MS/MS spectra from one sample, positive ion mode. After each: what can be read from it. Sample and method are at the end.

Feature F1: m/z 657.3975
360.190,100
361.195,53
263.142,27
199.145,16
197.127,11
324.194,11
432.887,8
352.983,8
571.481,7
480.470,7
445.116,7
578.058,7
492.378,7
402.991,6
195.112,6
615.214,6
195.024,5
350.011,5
Best ion formula, uncertain: C34H53N6O7+. RT = 226 s.
Possible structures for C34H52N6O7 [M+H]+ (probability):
CC(C)C(N)C(=O)NC(C(=O)NC(C(=O)N1CCCC1C(=O)N1CCCC1C(=O)NC(Cc1ccccc1)C(=O)O)C(C)C)C(C)C 19%
something else 81%
Annotated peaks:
m/z 195.112 C10H15N2O2+
m/z 197.127 C8H15N5O+•
m/z 199.145 C10H19N2O2+
m/z 263.142 C19H19O+

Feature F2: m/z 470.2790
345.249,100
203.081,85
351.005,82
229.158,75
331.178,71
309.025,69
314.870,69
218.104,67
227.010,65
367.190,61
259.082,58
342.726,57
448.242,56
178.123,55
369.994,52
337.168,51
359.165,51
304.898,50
Best ion formula, uncertain: C30H36N3O2+. This scan alone may not settle the call. RT = 228 s

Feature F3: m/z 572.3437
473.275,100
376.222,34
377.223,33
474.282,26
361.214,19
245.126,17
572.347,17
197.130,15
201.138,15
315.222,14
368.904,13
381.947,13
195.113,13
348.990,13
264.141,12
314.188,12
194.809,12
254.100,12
Best ion formula, uncertain: C30H46N5O6+. This scan alone may not settle the call. RT = 232 s.
Annotated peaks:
m/z 195.113 C10H15N2O2+
m/z 201.138 C13H17N2+
m/z 254.100 C10H14N4O4+•
m/z 361.214 C23H27N3O+•
m/z 376.222 C20H30N3O4+
m/z 377.223 C24H29N2O2+
m/z 473.275 C25H37N4O5+
m/z 474.282 C25H38N4O5+•
m/z 572.347 precursor

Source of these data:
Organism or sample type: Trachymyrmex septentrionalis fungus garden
Acquired on: maXis
Method: C18 reversed phase, ESI, maXis Q-TOF
Material: fungus garden
Extract: dichloromethane/methanol
Data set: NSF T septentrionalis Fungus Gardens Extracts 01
